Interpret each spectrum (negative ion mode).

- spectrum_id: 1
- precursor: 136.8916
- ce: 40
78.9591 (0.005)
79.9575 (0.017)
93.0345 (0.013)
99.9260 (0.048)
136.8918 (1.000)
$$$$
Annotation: Reads as inorganic or metal-containing ion. Estimated probability 0.65. Eluted at 1.4 min.

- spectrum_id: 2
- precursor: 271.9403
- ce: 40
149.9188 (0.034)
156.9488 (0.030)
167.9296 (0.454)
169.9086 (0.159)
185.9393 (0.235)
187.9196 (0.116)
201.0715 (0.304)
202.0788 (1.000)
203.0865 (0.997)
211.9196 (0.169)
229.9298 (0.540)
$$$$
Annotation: Neutral losses: C2H2O to 229.9298, C2H4O2 to 211.9196, C3H2O3 to 185.9393. Formula: undetermined. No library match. Eluted at 1.4 min.

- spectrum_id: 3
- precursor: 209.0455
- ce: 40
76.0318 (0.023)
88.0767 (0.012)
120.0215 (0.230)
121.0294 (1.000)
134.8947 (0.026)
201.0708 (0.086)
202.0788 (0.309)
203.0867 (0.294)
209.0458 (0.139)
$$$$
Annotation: Best ion formula, uncertain: C10H9O5-. Estimated probability 0.72. Eluted at 1.5 min.
Candidates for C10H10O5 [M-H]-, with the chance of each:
4-[(2-hydroxyethoxy)carbonyl]benzoic acid, O=C(O)c1ccc(C(=O)OCCO)cc1 0.49
none of these 0.51
Fragment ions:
120.0215 C7H4O2-•
121.0294 C7H5O2-
209.0458 precursor

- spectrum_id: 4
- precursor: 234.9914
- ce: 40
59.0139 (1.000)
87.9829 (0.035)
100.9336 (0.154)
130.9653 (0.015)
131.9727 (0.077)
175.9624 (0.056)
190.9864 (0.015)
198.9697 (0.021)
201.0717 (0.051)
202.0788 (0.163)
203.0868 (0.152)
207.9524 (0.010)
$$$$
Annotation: By mass alone: 59.0139 C2H3O2-. Ranked ion formulas (unconfirmed): C7H7O7S- (score 0.41, explains 31%). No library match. The spectrum may be mixed. Eluted at 1.5 min.

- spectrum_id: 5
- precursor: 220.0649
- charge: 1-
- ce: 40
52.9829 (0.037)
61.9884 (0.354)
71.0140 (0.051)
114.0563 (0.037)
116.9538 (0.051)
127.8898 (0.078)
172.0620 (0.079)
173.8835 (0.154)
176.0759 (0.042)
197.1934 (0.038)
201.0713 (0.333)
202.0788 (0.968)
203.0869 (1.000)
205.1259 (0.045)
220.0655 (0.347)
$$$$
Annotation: By mass alone: 172.0620 C7H10NO4-, 71.0140 C3H3O2-. Formula: undetermined. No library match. Eluted at 1.6 min.

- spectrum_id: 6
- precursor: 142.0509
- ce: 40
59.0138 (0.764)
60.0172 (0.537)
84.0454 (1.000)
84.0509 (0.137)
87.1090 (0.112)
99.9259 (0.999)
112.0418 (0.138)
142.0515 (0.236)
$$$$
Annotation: Ion formula C6H8NO3-; adduct and structure open. Eluted at 1.7 min.

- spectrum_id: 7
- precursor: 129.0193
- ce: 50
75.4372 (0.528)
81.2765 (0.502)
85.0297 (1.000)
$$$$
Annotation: Ion formula C5H5O4-; adduct and structure open. A better scan would help confirm this. The spectrum may be mixed. Eluted at 1.8 min.

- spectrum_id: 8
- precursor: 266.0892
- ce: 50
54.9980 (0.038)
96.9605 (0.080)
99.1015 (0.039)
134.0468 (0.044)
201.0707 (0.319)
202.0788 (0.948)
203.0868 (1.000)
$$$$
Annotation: Best ion formula, uncertain: C10H12N5O4-. Much of the strong signal is not assigned to this ion. The spectrum may be mixed. Eluted at 1.9 min.

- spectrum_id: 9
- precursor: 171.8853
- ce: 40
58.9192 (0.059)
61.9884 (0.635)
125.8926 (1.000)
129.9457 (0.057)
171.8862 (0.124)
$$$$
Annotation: Reads as inorganic or metal-containing ion. Estimated probability 0.65. Eluted at 1.9 min.

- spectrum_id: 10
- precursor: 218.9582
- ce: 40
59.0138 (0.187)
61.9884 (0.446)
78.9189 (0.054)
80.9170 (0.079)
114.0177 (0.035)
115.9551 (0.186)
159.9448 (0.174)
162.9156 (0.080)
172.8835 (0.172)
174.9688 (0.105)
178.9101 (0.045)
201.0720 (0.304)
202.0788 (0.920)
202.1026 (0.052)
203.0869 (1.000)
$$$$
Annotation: Neutral losses: CO2 to 174.9688. Formula: undetermined. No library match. Eluted at 2.0 min.

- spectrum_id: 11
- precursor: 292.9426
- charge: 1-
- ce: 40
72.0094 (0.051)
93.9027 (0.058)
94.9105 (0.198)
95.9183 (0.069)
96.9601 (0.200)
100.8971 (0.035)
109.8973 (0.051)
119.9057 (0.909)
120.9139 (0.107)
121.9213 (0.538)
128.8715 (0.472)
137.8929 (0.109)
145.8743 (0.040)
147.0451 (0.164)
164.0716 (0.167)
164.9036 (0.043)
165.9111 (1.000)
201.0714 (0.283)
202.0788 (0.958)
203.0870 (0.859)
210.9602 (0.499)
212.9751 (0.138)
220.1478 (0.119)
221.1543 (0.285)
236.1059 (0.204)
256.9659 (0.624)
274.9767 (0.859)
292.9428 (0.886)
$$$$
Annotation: Neutral losses: HCl to 256.9659. By mass alone: 72.0094 C2H2NO2-. Formula: undetermined. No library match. Eluted at 2.1 min.

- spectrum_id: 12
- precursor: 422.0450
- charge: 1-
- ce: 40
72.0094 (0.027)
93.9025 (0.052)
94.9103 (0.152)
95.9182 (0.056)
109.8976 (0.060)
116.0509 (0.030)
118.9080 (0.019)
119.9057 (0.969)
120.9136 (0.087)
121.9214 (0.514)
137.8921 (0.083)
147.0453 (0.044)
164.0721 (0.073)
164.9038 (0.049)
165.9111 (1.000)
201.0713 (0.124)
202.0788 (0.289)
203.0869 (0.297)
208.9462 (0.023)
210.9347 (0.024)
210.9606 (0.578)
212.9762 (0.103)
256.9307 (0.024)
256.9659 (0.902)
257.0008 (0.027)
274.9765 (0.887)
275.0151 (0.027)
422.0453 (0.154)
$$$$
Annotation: Reads as inorganic or metal-containing ion. Estimated probability 0.65. Eluted at 2.1 min.

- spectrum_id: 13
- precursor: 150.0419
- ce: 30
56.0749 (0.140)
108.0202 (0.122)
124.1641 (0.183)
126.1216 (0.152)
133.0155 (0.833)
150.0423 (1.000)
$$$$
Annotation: [M-H]- of C5H5N5O, probably guanine, Nc1nc(O)c2[nH]cnc2n1. Estimated probability 0.90. Eluted at 2.2 min.
Candidates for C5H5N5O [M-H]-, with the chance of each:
guanine, Nc1nc(O)c2[nH]cnc2n1 0.90
none of these 0.10
Fragment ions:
108.0202 C4H2N3O-
150.0423 precursor

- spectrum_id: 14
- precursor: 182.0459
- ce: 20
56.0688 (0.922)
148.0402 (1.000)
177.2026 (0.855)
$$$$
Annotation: Ion formula C8H8NO4-; adduct and structure open. Eluted at 2.2 min.

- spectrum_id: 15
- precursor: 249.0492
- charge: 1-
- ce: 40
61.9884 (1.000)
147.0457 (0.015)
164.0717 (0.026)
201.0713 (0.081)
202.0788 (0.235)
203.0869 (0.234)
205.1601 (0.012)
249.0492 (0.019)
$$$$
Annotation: Ranked ion formulas (unconfirmed): C4H14N2O8P- (score 0.17, explains 38%). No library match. Eluted at 2.2 min.

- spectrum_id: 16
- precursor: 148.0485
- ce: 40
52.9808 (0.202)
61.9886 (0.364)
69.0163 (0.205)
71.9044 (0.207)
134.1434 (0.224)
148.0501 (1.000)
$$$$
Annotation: Best ion formula, uncertain: C9H7O2-. What was isolated is the M+1 isotope of that ion. Eluted at 2.2 min.

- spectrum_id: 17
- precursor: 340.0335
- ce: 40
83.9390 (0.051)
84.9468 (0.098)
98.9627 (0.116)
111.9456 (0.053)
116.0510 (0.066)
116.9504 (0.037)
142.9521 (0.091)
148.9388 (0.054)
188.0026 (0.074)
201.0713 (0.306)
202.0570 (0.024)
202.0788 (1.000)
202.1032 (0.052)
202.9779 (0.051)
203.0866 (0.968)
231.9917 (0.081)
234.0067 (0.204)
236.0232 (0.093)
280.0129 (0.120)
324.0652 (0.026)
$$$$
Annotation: Neutral losses: C2H4O2 to 280.0129. By mass alone: 116.0510 C8H6N-. Formula: undetermined. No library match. Eluted at 2.2 min.

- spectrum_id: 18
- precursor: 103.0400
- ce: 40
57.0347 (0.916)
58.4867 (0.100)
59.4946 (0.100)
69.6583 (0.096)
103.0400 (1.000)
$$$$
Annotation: Ion formula C4H7O3-; adduct and structure open. A better scan would help confirm this. Estimated probability 0.98. Eluted at 2.2 min.
Fragment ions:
57.0347 C3H5O-
103.0400 precursor

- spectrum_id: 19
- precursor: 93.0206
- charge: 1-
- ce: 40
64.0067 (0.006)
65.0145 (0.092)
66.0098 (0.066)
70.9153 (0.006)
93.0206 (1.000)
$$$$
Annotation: C3HN4-; most likely C3H2N4 as [M-H]-. No structure assigned. Eluted at 2.2 min.

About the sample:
Mass spectrometer: Thermo Orbitrap Exploris 120
Run type: pooled QC
This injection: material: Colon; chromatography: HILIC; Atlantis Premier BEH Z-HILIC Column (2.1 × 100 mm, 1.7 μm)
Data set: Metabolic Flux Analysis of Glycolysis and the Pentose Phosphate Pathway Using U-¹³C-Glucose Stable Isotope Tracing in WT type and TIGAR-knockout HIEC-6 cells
